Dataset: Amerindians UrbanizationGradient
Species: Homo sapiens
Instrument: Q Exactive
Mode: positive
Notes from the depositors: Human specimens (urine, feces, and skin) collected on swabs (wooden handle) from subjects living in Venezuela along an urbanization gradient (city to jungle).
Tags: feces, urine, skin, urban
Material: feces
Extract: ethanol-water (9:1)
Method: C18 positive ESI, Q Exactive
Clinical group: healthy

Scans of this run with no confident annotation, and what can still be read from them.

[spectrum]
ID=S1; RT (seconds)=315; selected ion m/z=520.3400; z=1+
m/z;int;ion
67.0547;141;C5H7+
71.0859;333;C5H11+
81.0701;185;C6H9+
83.0858;300;C6H11+
95.0857;187;C7H11+
97.1013;434;C7H13+
99.0806;389;C6H11O+
107.0856;202;C8H11+
125.0962;631;
175.0968;151;C8H15O4+
189.1123;472;C9H17O4+
213.1124;262;C11H17O4+
227.1281;999;C12H19O4+
231.1225;174;
245.1384;423;
315.2166;206;
467.3374;175;
485.3102;498;
Result: Likely formula C26H50NO7P ([M+H]+, ion C26H51NO7P+). This scan alone may not settle the call.

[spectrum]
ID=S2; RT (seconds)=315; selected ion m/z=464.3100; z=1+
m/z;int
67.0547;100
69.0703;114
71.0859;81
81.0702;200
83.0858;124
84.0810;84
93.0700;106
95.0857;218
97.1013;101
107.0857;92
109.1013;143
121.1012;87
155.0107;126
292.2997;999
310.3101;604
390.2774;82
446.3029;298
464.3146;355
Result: Small ions: 109.1013 C8H13+, 107.0857 C8H11+, 97.1013 C7H13+, 95.0857 C7H11+, 93.0700 C7H9+, 84.0810 C5H10N+, 83.0858 C6H11+, 81.0702 C6H9+, 71.0859 C5H11+, 69.0703 C5H9+, 67.0547 C5H7+. Candidate ion formulas, none certain: C25H42N3O5+ (score 0.27, explains 92%). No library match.

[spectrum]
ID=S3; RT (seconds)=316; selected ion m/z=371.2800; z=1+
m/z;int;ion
67.0547;418;C5H7+
69.0703;497;C5H9+
81.0701;784;C6H9+
83.0857;566;C6H11+
93.0700;450;C7H9+
95.0856;872;C7H11+
97.1013;286;C7H13+
107.0856;469;C8H11+
109.1013;533;C8H13+
121.1013;807;
135.1169;677;C10H15+
149.1327;291;C11H17+
153.1276;324;C10H17O+
167.1432;258;C11H19O+
183.1381;260;C11H19O2+ (loss of C10H20O3)
233.2266;492;C17H29+ (loss of C4H10O5)
279.2317;379;C18H31O2+ (loss of C3H8O3)
353.2691;999;C21H37O4+ (loss of H2O)
Result: A weak lead: MG 18:2;O, C21H38O5, [M+H]+.

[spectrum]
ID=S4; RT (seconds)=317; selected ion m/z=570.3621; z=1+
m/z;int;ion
67.0546;48;C5H7+
81.0701;59;C6H9+
93.0700;46;C7H9+
95.0856;43;C7H11+
97.1013;85;C7H13+
107.0856;63;C8H11+
109.1013;54;C8H13+
125.0962;125;
165.0912;61;C10H13O2+
171.1019;56;C9H15O3+
189.1123;90;C9H17O4+
193.1225;999;C12H17O2+
194.1257;45;
227.1280;193;C12H19O4+
245.1383;131;C12H21O5+
291.1952;235;C18H27O3+
365.2328;43;
535.3267;111;
Result: Best ion formula, uncertain: C28H53NNaO9+. This ion alone may not settle the call.

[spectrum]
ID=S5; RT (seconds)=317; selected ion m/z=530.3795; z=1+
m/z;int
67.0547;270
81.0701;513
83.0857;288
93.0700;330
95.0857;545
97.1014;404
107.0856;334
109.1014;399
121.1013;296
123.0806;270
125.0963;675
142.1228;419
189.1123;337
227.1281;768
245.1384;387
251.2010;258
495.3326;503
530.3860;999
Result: Small ions: 142.1228 C8H16NO+, 109.1014 C8H13+, 107.0856 C8H11+, 97.1014 C7H13+, 95.0857 C7H11+, 93.0700 C7H9+, 83.0857 C6H11+, 81.0701 C6H9+, 67.0547 C5H7+. Candidate ion formulas, none certain: C27H52N3O7+ (score 0.24, explains 100%). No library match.

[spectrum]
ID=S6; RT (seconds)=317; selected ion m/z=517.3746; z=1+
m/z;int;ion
55.0548;105;C4H7+
67.0547;123;C5H7+
69.0703;130;C5H9+
81.0701;198;C6H9+
83.0857;231;C6H11+
95.0856;163;C7H11+
97.1013;474;C7H13+
107.0856;147;C8H11+
109.1013;106;C8H13+
121.1013;100;
125.0962;566;
135.1169;75;C10H15+
171.1019;115;C9H15O3+
189.1123;497;C9H17O4+
227.1281;999;C12H19O4+
245.1385;510;C12H21O5+
311.2576;370;C19H35O3+
481.3536;420;C28H49O6+ (loss of 2 H2O)
Result: Best ion formula, uncertain: C28H53O8+.

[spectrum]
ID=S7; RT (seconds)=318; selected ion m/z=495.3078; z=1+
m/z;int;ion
67.0547;47;C5H7+
69.0703;42;C5H9+
81.0701;97;C6H9+
83.0858;49;C6H11+
95.0857;112;C7H11+
97.1014;56;C7H13+
98.9843;555;H4O4P+
109.1013;74;C8H13+
155.0106;999;C3H8O5P+
173.0212;231;C3H10O6P+
229.0475;129;C6H14O7P+
Result: Likely formula C24H47O8P ([M+H]+, ion C24H48O8P+). Class: Glycerophospholipids.

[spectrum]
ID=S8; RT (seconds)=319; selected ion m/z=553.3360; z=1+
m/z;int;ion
67.0547;174;C5H7+
93.0700;140;C7H9+
97.1013;199;C7H13+
107.0857;210;C8H11+
109.1013;164;C8H13+
125.0963;312;
135.0806;107;C9H11O+
153.0912;114;C9H13O2+
165.0912;310;C10H13O2+
171.1020;191;C9H15O3+
179.1068;104;C11H15O2+
189.1123;186;C9H17O4+
193.1226;999;C12H17O2+
227.1281;498;C12H19O4+
245.1385;193;C12H21O5+
245.1901;156;C17H25O+
291.1953;827;C18H27O3+
535.3261;137;C28H48NaO8+ (loss of H2O)
Result: Best ion formula, uncertain: C28H50NaO9+.

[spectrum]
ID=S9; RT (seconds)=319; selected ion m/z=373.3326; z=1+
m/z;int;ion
55.0548;255;C4H7+
57.0705;450;C4H9+
67.0547;199;C5H7+
69.0703;750;C5H9+
71.0859;271;C5H11+
81.0702;440;C6H9+
83.0858;800;C6H11+
95.0857;476;C7H11+
97.0650;182;C6H9O+
97.1014;999;C7H13+
109.1014;375;C8H13+
111.1170;523;C8H15+
121.1013;245;
123.1170;200;C9H15+
125.1327;180;C9H17+
135.1170;205;C10H15+
147.1171;181;C11H15+
319.2996;246;C22H39O+ (loss of 3 H2O)
Result: Tentatively 11,14-dihydroxydocosanoic acid, CCCCCCCCC(O)CCC(O)CCCCCCCCCC(=O)O or a related isomer (C22H44O4, [M+H]+).

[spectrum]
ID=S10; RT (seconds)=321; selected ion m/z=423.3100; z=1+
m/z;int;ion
67.0547;435;C5H7+
69.0703;773;C5H9+
71.0859;359;C5H11+
81.0702;851;C6H9+
83.0858;433;C6H11+
93.0701;363;C7H9+
95.0857;950;C7H11+
97.0650;999;C6H9O+
97.1013;371;C7H13+
98.9843;365;
107.0857;446;C8H11+
109.1014;700;C8H13+
121.1014;416;
125.0599;925;C7H9O2+
143.0705;532;C7H11O3+
149.0965;386;C10H13O+
155.0106;660;
263.2372;568;C18H31O+ (loss of C7H12O4)
Result: Likely formula C25H42O5 ([M+H]+, ion C25H43O5+).

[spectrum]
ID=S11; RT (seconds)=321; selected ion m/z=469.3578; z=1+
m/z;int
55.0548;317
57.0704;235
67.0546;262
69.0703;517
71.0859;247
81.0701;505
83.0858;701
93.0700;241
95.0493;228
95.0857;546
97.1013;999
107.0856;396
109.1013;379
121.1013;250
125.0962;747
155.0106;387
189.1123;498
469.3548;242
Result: Small ions: 109.1013 C8H13+, 107.0856 C8H11+, 97.1013 C7H13+, 95.0857 C7H11+, 95.0493 C6H7O+, 93.0700 C7H9+, 83.0858 C6H11+, 81.0701 C6H9+, 71.0859 C5H11+, 69.0703 C5H9+, 67.0546 C5H7+, 57.0704 C4H9+, 55.0548 C4H7+. Formula: undetermined. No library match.

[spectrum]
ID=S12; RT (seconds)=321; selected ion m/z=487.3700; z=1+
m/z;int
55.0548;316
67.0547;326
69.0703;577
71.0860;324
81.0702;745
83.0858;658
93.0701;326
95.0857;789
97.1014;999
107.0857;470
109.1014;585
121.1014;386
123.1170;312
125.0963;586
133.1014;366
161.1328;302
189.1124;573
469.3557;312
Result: Small ions: 161.1328 C12H17+, 123.1170 C9H15+, 109.1014 C8H13+, 107.0857 C8H11+, 97.1014 C7H13+, 95.0857 C7H11+, 93.0701 C7H9+, 83.0858 C6H11+, 81.0702 C6H9+, 71.0860 C5H11+, 69.0703 C5H9+, 67.0547 C5H7+, 55.0548 C4H7+. Candidate ion formulas, none certain: C33H47N2O+ (score 0.33, explains 90%); C32H52ClO+ (score 0.11, explains 90%). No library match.

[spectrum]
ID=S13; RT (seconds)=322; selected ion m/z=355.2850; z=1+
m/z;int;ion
57.0705;373;C4H9+
67.0547;403;C5H7+
69.0703;420;C5H9+
71.0860;340;C5H11+
81.0702;837;C6H9+
83.0858;472;C6H11+
93.0701;227;C7H9+
95.0857;999;C7H11+
97.1013;443;C7H13+
107.0857;231;C8H11+
109.1014;592;C8H13+
111.1170;198;C8H15+
121.1013;270;
123.1169;292;C9H15+
133.1013;185;
135.1169;196;C10H15+
337.2731;214;C21H37O3+ (loss of H2O)
355.2881;233;C21H39O4+ (precursor)
Result: Likely formula C21H38O4 ([M+H]+, ion C21H39O4+).

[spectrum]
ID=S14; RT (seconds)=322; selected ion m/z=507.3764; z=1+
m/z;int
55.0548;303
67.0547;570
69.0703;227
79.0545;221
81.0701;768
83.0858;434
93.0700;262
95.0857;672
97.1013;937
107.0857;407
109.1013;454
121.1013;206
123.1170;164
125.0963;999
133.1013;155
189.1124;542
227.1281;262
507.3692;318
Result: Small ions: 123.1170 C9H15+, 109.1013 C8H13+, 107.0857 C8H11+, 97.1013 C7H13+, 95.0857 C7H11+, 93.0700 C7H9+, 83.0858 C6H11+, 81.0701 C6H9+, 79.0545 C6H7+, 69.0703 C5H9+, 67.0547 C5H7+, 55.0548 C4H7+. Formula: undetermined. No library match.

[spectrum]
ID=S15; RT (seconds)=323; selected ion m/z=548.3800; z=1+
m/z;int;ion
57.0704;450;C4H9+
67.0547;174;C5H7+
81.0701;182;C6H9+
83.0858;219;C6H11+
97.1013;595;C7H13+
107.0857;211;C8H11+
109.1013;201;C8H13+
125.0962;938;
127.1119;292;C8H15O+
143.1069;161;C8H15O2+
153.0912;191;C9H13O2+
171.1019;208;C9H15O3+
189.1123;992;C9H17O4+
201.1487;999;C11H21O3+
227.1282;280;C12H19O4+
369.2277;489;
387.2390;192;C20H35O7+ (loss of C8H19NO2)
513.3423;603;C28H49O8+ (loss of H2O + NH3)
Result: Best ion formula, uncertain: C28H54NO9+.

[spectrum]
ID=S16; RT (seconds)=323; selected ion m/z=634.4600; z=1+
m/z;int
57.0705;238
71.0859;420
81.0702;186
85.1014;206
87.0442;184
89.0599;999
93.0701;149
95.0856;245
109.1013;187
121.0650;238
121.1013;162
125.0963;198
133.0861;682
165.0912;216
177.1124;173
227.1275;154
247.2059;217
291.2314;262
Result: Small ions: 121.0650 C8H9O+, 109.1013 C8H13+, 95.0856 C7H11+, 93.0701 C7H9+, 89.0599 C4H9O2+, 87.0442 C4H7O2+, 85.1014 C6H13+, 81.0702 C6H9+, 71.0859 C5H11+, 57.0705 C4H9+. Commonly read as 89.0599 (polyethylene glycol unit), though other structures fit. Formula: undetermined. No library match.

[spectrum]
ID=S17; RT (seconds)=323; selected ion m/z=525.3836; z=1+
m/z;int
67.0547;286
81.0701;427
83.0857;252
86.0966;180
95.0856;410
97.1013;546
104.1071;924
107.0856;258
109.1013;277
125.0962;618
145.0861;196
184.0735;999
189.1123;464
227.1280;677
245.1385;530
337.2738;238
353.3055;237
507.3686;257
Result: Small ions: 145.0861 C7H13O3+, 109.1013 C8H13+, 107.0856 C8H11+, 104.1071 C5H14NO+, 97.1013 C7H13+, 95.0856 C7H11+, 86.0966 C5H12N+, 83.0857 C6H11+, 81.0701 C6H9+, 67.0547 C5H7+. Commonly read as 104.1071 (choline), though other structures fit. Formula: undetermined. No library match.

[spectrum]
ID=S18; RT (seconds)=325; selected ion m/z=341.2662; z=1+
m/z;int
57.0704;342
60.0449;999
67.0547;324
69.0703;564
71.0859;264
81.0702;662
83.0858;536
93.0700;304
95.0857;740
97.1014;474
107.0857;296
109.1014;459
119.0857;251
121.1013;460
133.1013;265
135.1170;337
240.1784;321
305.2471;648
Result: Small ions: 135.1170 C10H15+, 119.0857 C9H11+, 109.1014 C8H13+, 107.0857 C8H11+, 97.1014 C7H13+, 95.0857 C7H11+, 93.0700 C7H9+, 83.0858 C6H11+, 81.0702 C6H9+, 71.0859 C5H11+, 69.0703 C5H9+, 67.0547 C5H7+, 60.0449 C2H6NO+, 57.0704 C4H9+. Formula: undetermined. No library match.

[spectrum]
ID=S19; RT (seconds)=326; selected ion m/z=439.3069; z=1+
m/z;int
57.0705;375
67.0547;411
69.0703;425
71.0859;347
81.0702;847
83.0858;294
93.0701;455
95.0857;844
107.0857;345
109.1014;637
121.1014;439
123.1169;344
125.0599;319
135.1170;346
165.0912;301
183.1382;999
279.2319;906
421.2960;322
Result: Mass differences fit H2O to 421.2960. Candidate ion formulas, none certain: C25H43O6+ (score 0.81, explains 100%); C26H39N4O2+ (score 0.15, explains 100%). Under C25H43O6+: assigned ions: 421.2960 C25H41O5+, 279.2319 C18H31O2+, 183.1382 C11H19O2+, 165.0912 C10H13O2+, 135.1170 C10H15+, 125.0599 C7H9O2+, 123.1169 C9H15+, 109.1014 C8H13+, 107.0857 C8H11+, 95.0857 C7H11+, 93.0701 C7H9+, 83.0858 C6H11+, 81.0702 C6H9+, 71.0859 C5H11+, 69.0703 C5H9+, 67.0547 C5H7+, 57.0705 C4H9+. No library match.

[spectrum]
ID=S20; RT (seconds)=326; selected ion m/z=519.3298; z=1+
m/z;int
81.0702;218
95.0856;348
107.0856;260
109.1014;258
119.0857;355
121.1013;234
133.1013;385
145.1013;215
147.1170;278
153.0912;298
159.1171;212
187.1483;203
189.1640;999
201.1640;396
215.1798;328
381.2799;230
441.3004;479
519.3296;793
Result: Small ions: 159.1171 C12H15+, 147.1170 C11H15+, 145.1013 C11H13+, 119.0857 C9H11+, 109.1014 C8H13+, 107.0856 C8H11+, 95.0856 C7H11+, 81.0702 C6H9+. Candidate ion formulas, none certain: C30H47O7+ (score 0.27, explains 100%). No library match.

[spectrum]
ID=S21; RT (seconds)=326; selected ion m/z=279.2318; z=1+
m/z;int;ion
57.0698;206;C4H9+
67.0541;347;C5H7+
69.0703;274;C5H9+
79.0545;155;C6H7+
81.0701;559;C6H9+ (loss of C12H22O2)
83.0858;229;C6H11+ (loss of C12H20O2)
93.0701;309;C7H9+ (loss of C11H22O2)
95.0857;616;C7H11+ (loss of C11H20O2)
107.0857;303;C8H11+ (loss of C10H20O2)
109.1013;350;C8H13+ (loss of C10H18O2)
121.1013;417;
123.1169;164;C9H15+ (loss of C9H16O2)
135.1169;344;C10H15+ (loss of C8H16O2)
149.0236;999;
149.1327;142;C11H17+ (loss of C7H14O2)
233.2270;173;C17H29+ (loss of CH2O2)
261.2226;123;C18H29O+ (loss of H2O)
279.2348;237;C18H31O2+ (precursor)
Result: Composition C18H31O2+; not identified further. Class: Fatty Acyls. May be an in-source fragment.

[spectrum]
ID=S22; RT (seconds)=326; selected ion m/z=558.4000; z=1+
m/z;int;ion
67.0547;255;C5H7+
81.0701;424;C6H9+
83.0857;174;C6H11+
93.0700;171;C7H9+
95.0857;457;C7H11+
97.1013;373;C7H13+
107.0857;220;C8H11+
109.1014;380;C8H13+
123.1170;176;C9H15+
125.0962;531;
169.1225;218;C10H17O2+
183.1382;221;C11H19O2+
189.1124;411;C9H17O4+
227.1282;999;C12H19O4+
245.1385;553;C12H21O5+
279.2318;394;C18H31O2+
353.2694;242;C21H37O4+
523.3639;522;C30H51O7+ (loss of H2O + NH3)
Result: Best ion formula, uncertain: C30H56NO8+.

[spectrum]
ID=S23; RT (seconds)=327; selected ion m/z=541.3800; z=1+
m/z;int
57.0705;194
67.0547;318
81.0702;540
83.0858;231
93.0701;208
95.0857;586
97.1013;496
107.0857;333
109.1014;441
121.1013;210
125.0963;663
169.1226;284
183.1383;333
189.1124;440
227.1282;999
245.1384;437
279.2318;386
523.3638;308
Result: Small ions: 169.1226 C10H17O2+, 109.1014 C8H13+, 107.0857 C8H11+, 97.1013 C7H13+, 95.0857 C7H11+, 93.0701 C7H9+, 83.0858 C6H11+, 81.0702 C6H9+, 67.0547 C5H7+, 57.0705 C4H9+. Formula: undetermined. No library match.

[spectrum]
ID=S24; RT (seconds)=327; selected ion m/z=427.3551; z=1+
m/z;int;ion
57.0705;171;C4H9+
69.0703;396;C5H9+
71.0859;180;C5H11+
81.0702;484;C6H9+
83.0858;342;C6H11+
93.0700;165;C7H9+
95.0857;466;C7H11+
97.1013;357;C7H13+
107.0856;280;C8H11+
109.1013;383;C8H13+
121.1013;216;
123.1170;210;C9H15+
133.1014;164;
135.1170;175;C10H15+
165.0913;999;C10H13O2+
175.1119;164;C12H15O+
191.1068;297;C12H15O2+
427.3588;801;C29H47O2+ (precursor)
Result: Likely formula C29H46O2 ([M+H]+, ion C29H47O2+).
Chance of each structure for C29H46O2 [M+H]+: 0.44 CC(C)=CCCC(C)=CCCC(C)CCCC1(C)CCc2c(C)c(O)c(C)c(C)c2O1; 0.56 none of these

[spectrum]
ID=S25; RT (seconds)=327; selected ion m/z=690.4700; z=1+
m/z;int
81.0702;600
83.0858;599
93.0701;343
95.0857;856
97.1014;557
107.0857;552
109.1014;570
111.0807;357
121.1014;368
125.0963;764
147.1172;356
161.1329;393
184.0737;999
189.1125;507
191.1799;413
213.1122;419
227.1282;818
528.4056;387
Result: Candidate ion formulas, none certain: C36H69NO9P+ (score 0.70, explains 100%). If right, neutral C36H68NO9P, [M+H]+. Under C36H69NO9P+: fragments: 227.1282 C12H19O4+, 213.1122 C11H17O4+, 191.1799 C14H23+, 189.1125 C9H17O4+, 184.0737 C5H15NO4P+, 161.1329 C12H17+, 147.1172 C11H15+, 111.0807 C7H11O+, 109.1014 C8H13+, 107.0857 C8H11+, 97.1014 C7H13+, 95.0857 C7H11+, 93.0701 C7H9+, 83.0858 C6H11+, 81.0702 C6H9+. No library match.
